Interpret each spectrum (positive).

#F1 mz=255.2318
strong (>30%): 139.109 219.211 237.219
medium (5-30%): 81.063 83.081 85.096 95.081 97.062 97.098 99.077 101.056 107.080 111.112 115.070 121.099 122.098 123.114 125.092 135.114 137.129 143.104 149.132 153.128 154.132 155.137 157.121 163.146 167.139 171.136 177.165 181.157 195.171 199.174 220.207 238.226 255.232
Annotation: Composition C16H31O2+; not identified further. Much of the strong signal is not assigned to this ion. tR 313 s.

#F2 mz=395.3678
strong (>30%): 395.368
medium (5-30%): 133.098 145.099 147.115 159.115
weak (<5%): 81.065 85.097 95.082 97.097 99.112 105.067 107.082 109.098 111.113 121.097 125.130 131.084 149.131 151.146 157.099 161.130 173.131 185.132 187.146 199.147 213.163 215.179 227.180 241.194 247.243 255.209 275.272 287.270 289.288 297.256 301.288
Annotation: Ion formula probably C29H47+. (p = 0.88). tR 313 s.
Chance of each structure: Ikshusterol, CCC(CCC(C)C1CCC2C3C(O)C=C4CC(O)CCC4(C)C3CCC12C)C(C)C as [M+H-2H2O]+: 0.19 | Stigmast-4-ene-3,6-diol, CCC(CCC(C)C1CCC2C3CC(O)C4=CC(O)CCC4(C)C3CCC12C)C(C)C as [M+H-2H2O]+: 0.04 | CCC(CCC(C)C1CCC2C3C=CC4=CC=CCC4(C)C3CCC12C)C(C)C as [M+H]+: 0.04 | not listed: 0.73
Fragment ions: 125.130 C9H17+ | 131.084 C10H11+ | 145.099 C11H13+ | 147.115 C11H15+ | 149.131 C11H17+ | 151.146 C11H19+ | 159.115 C12H15+ | 161.130 C12H17+ | 173.131 C13H17+ | 185.132 C14H17+ | 187.146 C14H19+ | 199.147 C15H19+ (C14H28 lost) | 213.163 C16H21+ (C13H26 lost) | 215.179 C16H23+ (C13H24 lost) | 227.180 C17H23+ (C12H24 lost) | 241.194 C18H25+ (C11H22 lost) | 247.243 C18H31+ (C11H16 lost) | 255.209 C19H27+ (C10H20 lost) | 275.272 C20H35+ (C9H12 lost) | 287.270 C21H35+ (C8H12 lost) | 289.288 C21H37+ (C8H10 lost) | 297.256 C22H33+ (C7H14 lost) | 301.288 C22H37+ (C7H10 lost) | 395.368 C29H47+ (precursor)

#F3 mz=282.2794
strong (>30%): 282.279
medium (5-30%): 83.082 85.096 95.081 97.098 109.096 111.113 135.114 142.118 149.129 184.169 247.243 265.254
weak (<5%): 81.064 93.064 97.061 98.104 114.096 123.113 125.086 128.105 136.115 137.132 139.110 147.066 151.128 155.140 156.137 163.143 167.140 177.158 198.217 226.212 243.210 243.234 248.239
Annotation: Probably FA 18:1 amide, C18H35NO, as [M+H]+. tR 313 s.

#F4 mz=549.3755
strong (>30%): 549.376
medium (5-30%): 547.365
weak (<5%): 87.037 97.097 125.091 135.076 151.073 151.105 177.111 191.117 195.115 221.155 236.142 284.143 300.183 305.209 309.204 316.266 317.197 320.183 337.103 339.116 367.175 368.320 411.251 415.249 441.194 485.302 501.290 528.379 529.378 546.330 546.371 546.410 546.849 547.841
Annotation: Ion formula probably C32H53O7+. This scan alone may not settle the call. tR 315 s.

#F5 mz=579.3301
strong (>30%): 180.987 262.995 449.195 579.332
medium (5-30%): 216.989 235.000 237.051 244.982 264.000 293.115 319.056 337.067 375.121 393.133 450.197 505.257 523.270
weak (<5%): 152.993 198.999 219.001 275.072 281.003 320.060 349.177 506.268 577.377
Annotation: Ion formula probably C28H52O10P+. (p = 0.67). tR 318 s.
Fragment ions: 198.999 C4H8O7P+ | 216.989 C7H6O6P+ | 237.051 C8H14O6P+ | 244.982 C8H6O7P+ | 337.067 C12H18O9P+ | 349.177 C16H30O6P+ | 393.133 C16H26O9P+ (C12H26O lost) | 449.195 C20H34O9P+ (C8H18O lost) | 505.257 C24H42O9P+ (C4H10O lost) | 523.270 C24H44O10P+ (C4H8 lost) | 579.332 C28H52O10P+ (precursor)

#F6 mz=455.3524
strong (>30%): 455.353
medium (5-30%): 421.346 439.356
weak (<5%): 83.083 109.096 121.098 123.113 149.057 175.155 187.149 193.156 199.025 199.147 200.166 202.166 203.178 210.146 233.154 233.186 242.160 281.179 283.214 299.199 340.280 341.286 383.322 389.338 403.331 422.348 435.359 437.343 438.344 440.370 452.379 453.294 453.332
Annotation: Composition C30H47O3+; not identified further. tR 318 s.

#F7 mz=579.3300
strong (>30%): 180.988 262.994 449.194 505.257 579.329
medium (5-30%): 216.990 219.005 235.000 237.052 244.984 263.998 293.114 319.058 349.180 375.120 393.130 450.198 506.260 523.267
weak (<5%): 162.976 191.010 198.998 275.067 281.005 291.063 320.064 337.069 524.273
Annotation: Ion formula probably C28H52O10P+. (p = 0.67). tR 319 s.
Fragment ions: 180.988 C4H6O6P+ | 198.998 C4H8O7P+ | 216.990 C7H6O6P+ | 244.984 C8H6O7P+ | 337.069 C12H18O9P+ | 393.130 C16H26O9P+ (C12H26O lost) | 449.194 C20H34O9P+ (C8H18O lost) | 505.257 C24H42O9P+ (C4H10O lost) | 523.267 C24H44O10P+ (C4H8 lost) | 579.329 C28H52O10P+ (precursor)

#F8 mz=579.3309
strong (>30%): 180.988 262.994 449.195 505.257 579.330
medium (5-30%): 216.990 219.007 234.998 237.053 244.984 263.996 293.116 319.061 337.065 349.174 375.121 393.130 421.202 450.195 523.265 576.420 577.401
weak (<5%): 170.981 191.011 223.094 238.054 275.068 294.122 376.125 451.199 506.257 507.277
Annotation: Ion formula probably C28H52O10P+. (p = 0.67). tR 320 s.
Fragment ions: 180.988 C4H6O6P+ | 216.990 C7H6O6P+ | 234.998 C7H8O7P+ | 244.984 C8H6O7P+ | 337.065 C12H18O9P+ | 349.174 C16H30O6P+ | 393.130 C16H26O9P+ (C12H26O lost) | 449.195 C20H34O9P+ (C8H18O lost) | 505.257 C24H42O9P+ (C4H10O lost) | 523.265 C24H44O10P+ (C4H8 lost) | 579.330 C28H52O10P+ (precursor)

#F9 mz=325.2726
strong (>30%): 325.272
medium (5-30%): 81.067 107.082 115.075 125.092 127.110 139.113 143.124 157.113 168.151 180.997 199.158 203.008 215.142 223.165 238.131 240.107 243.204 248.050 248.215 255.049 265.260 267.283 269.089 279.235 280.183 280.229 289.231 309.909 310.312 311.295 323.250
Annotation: Composition C20H37O3+; not identified further. This scan alone may not settle the call. tR 321 s.

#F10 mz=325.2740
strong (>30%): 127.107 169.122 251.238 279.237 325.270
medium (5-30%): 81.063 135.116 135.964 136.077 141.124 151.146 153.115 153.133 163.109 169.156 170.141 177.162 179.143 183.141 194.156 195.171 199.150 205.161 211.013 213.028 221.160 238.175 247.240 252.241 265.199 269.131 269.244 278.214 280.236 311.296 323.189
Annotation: Ion formula probably C20H37O3+. This scan alone may not settle the call. tR 322 s.

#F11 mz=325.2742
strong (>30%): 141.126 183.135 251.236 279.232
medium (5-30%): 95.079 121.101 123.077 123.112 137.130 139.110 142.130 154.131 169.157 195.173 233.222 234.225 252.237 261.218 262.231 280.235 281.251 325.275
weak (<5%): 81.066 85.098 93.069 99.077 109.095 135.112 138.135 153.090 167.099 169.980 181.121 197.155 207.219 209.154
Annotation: C20H37O3+; most likely C20H36O3 as [M+H]+. No structure assigned. (p = 0.88). tR 324 s.
Fragment ions: 121.101 C9H13+ | 137.130 C10H17+ (C10H20O3 lost) | 139.110 C9H15O+ (C11H22O2 lost) | 141.126 C9H17O+ (C11H20O2 lost) | 169.157 C11H21O+ (C9H16O2 lost) | 181.121 C11H17O2+ (C9H20O lost) | 195.173 C13H23O+ (C7H14O2 lost) | 251.236 C17H31O+ (C3H6O2 lost) | 261.218 C18H29O+ (C2H8O2 lost) | 279.232 C18H31O2+ (C2H6O lost) | 325.275 C20H37O3+ (precursor)

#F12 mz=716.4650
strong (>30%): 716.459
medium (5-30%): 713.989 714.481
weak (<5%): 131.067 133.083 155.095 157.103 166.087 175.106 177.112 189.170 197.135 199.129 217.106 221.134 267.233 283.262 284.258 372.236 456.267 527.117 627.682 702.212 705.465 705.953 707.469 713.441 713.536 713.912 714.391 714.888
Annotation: Ion formula probably C34H70NO12S+. This scan alone may not settle the call. tR 325 s.

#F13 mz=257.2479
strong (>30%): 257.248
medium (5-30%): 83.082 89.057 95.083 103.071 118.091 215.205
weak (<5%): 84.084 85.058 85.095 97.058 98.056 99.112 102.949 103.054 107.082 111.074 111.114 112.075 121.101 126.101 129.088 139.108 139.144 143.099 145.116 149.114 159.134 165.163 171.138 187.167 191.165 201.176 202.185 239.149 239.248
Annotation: Ion formula probably C16H33O2+. tR 327 s.

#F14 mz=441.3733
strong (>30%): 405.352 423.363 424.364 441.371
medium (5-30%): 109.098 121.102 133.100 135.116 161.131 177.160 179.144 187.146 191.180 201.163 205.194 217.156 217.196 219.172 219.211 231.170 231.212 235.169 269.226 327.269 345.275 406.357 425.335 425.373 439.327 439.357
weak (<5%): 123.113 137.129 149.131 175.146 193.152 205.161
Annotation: Composition C30H49O2+; not identified further. This scan alone may not settle the call. (p = 0.97). tR 331 s.
Fragment ions: 121.102 C9H13+ | 133.100 C10H13+ | 135.116 C10H15+ | 149.131 C11H17+ | 161.131 C12H17+ | 175.146 C13H19+ | 179.144 C12H19O+ | 187.146 C14H19+ | 191.180 C14H23+ | 201.163 C15H21+ | 205.194 C15H25+ | 217.156 C15H21O+ | 217.196 C16H25+ | 219.172 C15H23O+ | 219.211 C16H27+ | 235.169 C15H23O2+ | 269.226 C20H29+ (C10H20O2 lost) | 327.269 C23H35O+ (C7H14O lost) | 345.275 C23H37O2+ (C7H12 lost) | 405.352 C30H45+ (2 H2O lost) | 423.363 C30H47O+ (H2O lost) | 425.335 C29H45O2+ (CH4 lost) | 441.371 C30H49O2+ (precursor)

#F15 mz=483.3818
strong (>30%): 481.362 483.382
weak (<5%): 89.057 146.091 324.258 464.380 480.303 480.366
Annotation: Ion formula probably C30H52NaO3+. This scan alone may not settle the call. tR 333 s.

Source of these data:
Source: Homo sapiens
Acquired on: maXis
Run details: clinical group: healthy; material: skin
Dataset: DrugMetabolism
